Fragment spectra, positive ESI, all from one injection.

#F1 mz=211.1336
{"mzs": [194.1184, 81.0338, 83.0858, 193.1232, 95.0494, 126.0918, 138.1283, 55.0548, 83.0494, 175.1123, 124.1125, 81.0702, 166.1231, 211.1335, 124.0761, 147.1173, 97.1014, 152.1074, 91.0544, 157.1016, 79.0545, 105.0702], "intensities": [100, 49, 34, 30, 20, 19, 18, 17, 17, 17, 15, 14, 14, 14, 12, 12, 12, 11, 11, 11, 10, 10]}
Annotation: C12H19O3+; most likely C12H18O3 as [M+H]+. No structure assigned. Confidence 0.78. Eluted at 2.8 min.
Assigned peaks: 55.0548 = C4H7+; 79.0545 = C6H7+; 81.0338 = C5H5O+; 81.0702 = C6H9+; 83.0494 = C5H7O+; 83.0858 = C6H11+; 91.0544 = C7H7+; 95.0494 = C6H7O+; 97.1014 = C7H13+; 105.0702 = C8H9+; 147.1173 = C11H15+ (loss of CH2O2 + H2O); 157.1016 = C12H13+ (loss of 3 H2O); 175.1123 = C12H15O+ (loss of 2 H2O); 193.1232 = C12H17O2+ (loss of H2O); 211.1335 = C12H19O3+ precursor
Chance of each structure for C12H18O3 [M+H]+: 2-furan-octanoic acid, O=C(O)CCCCCCCc1ccco1: 47%; something else: 53%

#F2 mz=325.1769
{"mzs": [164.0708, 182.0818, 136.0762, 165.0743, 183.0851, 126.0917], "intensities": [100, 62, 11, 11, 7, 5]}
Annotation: Best ion formula, uncertain: C16H25N2O5+. This ion alone may not settle the call. Confidence 0.79. Eluted at 2.9 min.
Assigned peaks: 126.0917 = C7H12NO+; 136.0762 = C8H10NO+; 164.0708 = C9H10NO2+; 182.0818 = C9H12NO3+

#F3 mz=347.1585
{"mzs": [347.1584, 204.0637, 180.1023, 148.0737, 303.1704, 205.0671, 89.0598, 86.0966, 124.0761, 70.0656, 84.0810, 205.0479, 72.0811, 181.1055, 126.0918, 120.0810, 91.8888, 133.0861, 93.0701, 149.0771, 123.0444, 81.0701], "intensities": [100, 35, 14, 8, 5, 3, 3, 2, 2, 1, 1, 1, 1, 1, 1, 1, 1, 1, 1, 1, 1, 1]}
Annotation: Best ion formula, uncertain: C16H24N2NaO5+. This ion alone may not settle the call. Confidence 0.64. Eluted at 2.9 min.
Assigned peaks: 70.0656 = C4H8N+; 86.0966 = C5H12N+; 89.0598 = C4H9O2+; 124.0761 = C7H10NO+; 148.0737 = C7H11NNaO+; 180.1023 = C10H14NO2+; 204.0637 = C9H11NNaO3+; 347.1584 = C16H24N2NaO5+ precursor

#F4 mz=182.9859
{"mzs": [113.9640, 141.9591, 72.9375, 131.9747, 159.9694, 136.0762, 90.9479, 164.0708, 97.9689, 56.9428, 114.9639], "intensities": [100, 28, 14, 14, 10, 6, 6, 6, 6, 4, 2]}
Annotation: Reads as inorganic or metal-containing ion. Confidence 0.80. Eluted at 3.0 min.

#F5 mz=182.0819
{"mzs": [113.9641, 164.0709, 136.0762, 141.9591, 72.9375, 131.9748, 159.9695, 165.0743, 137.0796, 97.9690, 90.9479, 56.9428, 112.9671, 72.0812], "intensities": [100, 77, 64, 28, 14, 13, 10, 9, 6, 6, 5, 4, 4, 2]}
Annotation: Best ion formula, uncertain: C9H12NO3+. Much of the strong signal is not assigned to this ion. Eluted at 3.1 min.

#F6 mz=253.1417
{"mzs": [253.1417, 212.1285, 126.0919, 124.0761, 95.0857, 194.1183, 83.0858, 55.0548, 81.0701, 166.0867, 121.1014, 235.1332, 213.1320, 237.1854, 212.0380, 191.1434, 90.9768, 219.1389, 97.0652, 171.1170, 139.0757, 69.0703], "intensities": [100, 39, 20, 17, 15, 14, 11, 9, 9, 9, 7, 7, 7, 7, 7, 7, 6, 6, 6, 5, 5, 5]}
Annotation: Best ion formula, uncertain: C12H22NaO4+. The call may need more than this one scan. Eluted at 3.2 min.

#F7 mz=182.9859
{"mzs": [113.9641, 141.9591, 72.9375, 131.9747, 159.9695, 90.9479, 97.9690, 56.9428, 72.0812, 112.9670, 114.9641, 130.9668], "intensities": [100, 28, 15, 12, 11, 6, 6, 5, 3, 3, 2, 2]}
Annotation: Reads as inorganic or metal-containing ion. Confidence 0.80. Eluted at 3.3 min.

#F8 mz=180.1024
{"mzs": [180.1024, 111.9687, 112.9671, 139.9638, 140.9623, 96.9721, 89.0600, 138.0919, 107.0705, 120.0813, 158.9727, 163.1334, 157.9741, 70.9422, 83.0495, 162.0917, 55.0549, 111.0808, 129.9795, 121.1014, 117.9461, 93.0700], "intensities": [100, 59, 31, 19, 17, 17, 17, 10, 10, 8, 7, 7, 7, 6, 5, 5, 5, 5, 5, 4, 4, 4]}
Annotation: C10H14NO2+; most likely C10H13NO2 as [M+H]+. No structure assigned. Much of the strong signal is not assigned to this ion. Eluted at 3.3 min.

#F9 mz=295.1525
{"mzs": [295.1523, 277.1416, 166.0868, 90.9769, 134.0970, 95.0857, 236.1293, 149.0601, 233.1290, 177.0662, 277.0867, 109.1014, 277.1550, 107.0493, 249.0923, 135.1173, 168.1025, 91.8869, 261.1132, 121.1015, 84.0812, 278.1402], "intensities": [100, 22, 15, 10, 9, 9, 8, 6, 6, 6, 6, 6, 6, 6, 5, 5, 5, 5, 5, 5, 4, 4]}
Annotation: Losses from the precursor: H2O to 277.1416. By mass alone: 135.1173 C10H15+, 134.0970 C9H12N+, 121.1015 C9H13+, 109.1014 C8H13+, 107.0493 C7H7O+, 95.0857 C7H11+, 84.0812 C5H10N+. Formula: undetermined. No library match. Eluted at 3.3 min.

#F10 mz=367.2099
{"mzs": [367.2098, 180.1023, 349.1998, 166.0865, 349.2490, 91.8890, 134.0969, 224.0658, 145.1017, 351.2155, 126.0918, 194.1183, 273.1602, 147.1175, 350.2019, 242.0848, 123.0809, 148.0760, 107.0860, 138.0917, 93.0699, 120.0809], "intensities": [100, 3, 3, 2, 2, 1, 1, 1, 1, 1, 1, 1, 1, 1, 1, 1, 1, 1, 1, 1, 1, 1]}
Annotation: Losses from the precursor: H2O to 349.1998. By mass alone: 147.1175 C11H15+, 145.1017 C11H13+, 138.0917 C8H12NO+, 134.0969 C9H12N+, 126.0918 C7H12NO+, 123.0809 C8H11O+, 120.0809 C8H10N+, 107.0860 C8H11+, 93.0699 C7H9+. Formula: undetermined. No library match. Eluted at 3.4 min.

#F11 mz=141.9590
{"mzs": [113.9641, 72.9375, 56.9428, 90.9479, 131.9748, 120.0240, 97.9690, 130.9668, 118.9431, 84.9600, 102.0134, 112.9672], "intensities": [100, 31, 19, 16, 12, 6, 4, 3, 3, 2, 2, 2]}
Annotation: Reads as inorganic or metal-containing ion. Confidence 0.80. Eluted at 3.4 min.

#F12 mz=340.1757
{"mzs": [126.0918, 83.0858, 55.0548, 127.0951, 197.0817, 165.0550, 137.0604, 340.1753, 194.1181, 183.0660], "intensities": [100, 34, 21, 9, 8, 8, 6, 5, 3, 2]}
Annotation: Best ion formula, uncertain: C17H26NO6+. Confidence 0.86. Eluted at 3.4 min.
Assigned peaks: 55.0548 = C4H7+; 83.0858 = C6H11+; 126.0918 = C7H12NO+; 137.0604 = C8H9O2+; 165.0550 = C9H9O3+; 197.0817 = C10H13O4+; 340.1753 = C17H26NO6+ precursor

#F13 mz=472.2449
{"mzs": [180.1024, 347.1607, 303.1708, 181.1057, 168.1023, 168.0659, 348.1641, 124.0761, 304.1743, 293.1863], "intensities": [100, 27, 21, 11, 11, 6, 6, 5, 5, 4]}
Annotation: Best ion formula, uncertain: C25H34N3O6+. This scan alone may not settle the call. Confidence 0.78. Eluted at 3.4 min.
Assigned peaks: 124.0761 = C7H10NO+; 168.0659 = C8H10NO3+; 168.1023 = C9H14NO2+; 180.1024 = C10H14NO2+; 303.1708 = C17H23N2O3+; 347.1607 = C18H23N2O5+

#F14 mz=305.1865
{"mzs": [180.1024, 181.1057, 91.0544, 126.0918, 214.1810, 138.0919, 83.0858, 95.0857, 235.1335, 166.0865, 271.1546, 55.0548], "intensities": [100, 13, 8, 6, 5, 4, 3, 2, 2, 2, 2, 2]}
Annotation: By mass alone: 126.0918 C7H12NO+, 91.0544 C7H7+. Candidate ion formulas, none certain: C17H25N2O3+ (score 0.48, explains 82%). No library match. Eluted at 3.4 min.

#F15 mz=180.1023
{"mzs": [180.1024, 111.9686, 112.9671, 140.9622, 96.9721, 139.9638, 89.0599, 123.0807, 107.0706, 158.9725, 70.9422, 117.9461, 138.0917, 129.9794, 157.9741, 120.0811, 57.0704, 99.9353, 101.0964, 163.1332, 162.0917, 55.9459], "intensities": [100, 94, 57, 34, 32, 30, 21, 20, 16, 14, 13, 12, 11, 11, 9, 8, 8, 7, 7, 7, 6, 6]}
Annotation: C10H14NO2+; most likely C10H13NO2 as [M+H]+. No structure assigned. Much of the strong signal is not assigned to this ion. Eluted at 3.5 min.

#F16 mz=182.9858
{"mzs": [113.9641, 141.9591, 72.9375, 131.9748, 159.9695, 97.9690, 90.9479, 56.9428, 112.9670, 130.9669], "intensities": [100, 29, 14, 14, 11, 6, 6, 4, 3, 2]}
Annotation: Reads as inorganic or metal-containing ion. Confidence 0.80. Eluted at 3.5 min.

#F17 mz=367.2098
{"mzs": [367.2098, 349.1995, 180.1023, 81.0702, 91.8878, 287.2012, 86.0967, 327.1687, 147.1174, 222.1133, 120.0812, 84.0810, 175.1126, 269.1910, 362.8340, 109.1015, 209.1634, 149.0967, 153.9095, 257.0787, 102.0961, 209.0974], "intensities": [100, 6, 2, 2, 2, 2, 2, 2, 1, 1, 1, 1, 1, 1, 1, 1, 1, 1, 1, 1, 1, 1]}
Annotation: Losses from the precursor: H2O to 349.1995. By mass alone: 149.0967 C10H13O+, 147.1174 C11H15+, 120.0812 C8H10N+, 109.1015 C8H13+, 86.0967 C5H12N+, 84.0810 C5H10N+, 81.0702 C6H9+. Formula: undetermined. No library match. Eluted at 3.5 min.

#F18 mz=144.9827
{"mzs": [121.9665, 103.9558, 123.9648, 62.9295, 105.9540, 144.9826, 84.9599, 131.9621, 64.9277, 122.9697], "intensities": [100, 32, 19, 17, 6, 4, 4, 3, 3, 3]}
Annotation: Reads as inorganic or metal-containing ion. Confidence 0.80. Eluted at 3.6 min.

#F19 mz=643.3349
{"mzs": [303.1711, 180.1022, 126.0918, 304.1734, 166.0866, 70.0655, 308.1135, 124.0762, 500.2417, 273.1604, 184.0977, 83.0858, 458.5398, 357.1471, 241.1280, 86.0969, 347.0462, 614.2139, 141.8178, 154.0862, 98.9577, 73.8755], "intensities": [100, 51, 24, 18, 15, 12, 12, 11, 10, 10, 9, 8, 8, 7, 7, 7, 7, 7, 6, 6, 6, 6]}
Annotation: By mass alone: 126.0918 C7H12NO+, 124.0762 C7H10NO+, 86.0969 C5H12N+, 83.0858 C6H11+, 70.0655 C4H8N+. Formula: undetermined. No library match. Eluted at 3.6 min.

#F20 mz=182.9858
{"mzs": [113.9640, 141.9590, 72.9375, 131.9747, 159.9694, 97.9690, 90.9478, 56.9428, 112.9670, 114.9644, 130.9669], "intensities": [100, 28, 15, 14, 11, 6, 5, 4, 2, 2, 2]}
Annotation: Reads as inorganic or metal-containing ion. Confidence 0.80. Eluted at 3.7 min.

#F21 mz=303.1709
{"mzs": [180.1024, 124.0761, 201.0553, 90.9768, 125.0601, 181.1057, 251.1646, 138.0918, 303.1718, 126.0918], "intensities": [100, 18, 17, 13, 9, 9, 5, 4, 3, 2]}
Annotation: Best ion formula, uncertain: C17H23N2O3+. Confidence 0.87. Eluted at 3.7 min.
Assigned peaks: 124.0761 = C7H10NO+; 125.0601 = C7H9O2+; 180.1024 = C10H14NO2+; 201.0553 = C12H9O3+; 303.1718 = C17H23N2O3+ precursor
Chance of each structure for C17H19NO3 [M+NH4]+: Piperine, O=C(C=CC=Cc1ccc2c(c1)OCO2)N1CCCCC1: 30%; something else: 70%

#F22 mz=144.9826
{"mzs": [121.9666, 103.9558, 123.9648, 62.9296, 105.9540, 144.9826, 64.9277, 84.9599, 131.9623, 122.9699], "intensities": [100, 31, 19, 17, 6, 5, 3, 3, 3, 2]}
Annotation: Reads as inorganic or metal-containing ion. Confidence 0.80. Eluted at 3.8 min.

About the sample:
Instrument: maXis II
Study design: A demonstration dataset of food samples (meats, citrus, legumes, lettuces) plus NIST reference samples, analysed by LC-MS for foodomics. The runs cover different foods and no treatment design.
Run type: standard
Title: Foodomics - Workshop Dataset
Keywords: Foodomics
Accession: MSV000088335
